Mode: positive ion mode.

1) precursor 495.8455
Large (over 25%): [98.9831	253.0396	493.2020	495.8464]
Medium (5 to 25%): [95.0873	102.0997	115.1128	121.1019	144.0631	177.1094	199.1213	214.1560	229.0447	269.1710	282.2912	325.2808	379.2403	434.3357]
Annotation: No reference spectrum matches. No formula scored well. Low-mass fragments fit 121.1019 C9H13+. Retention 480 s.

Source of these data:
Organism: Homo sapiens
Acquired on: maXis impact HD
This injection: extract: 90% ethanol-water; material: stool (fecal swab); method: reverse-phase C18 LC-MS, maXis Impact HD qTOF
Project: American Gut Phase 1 - Metabolomics
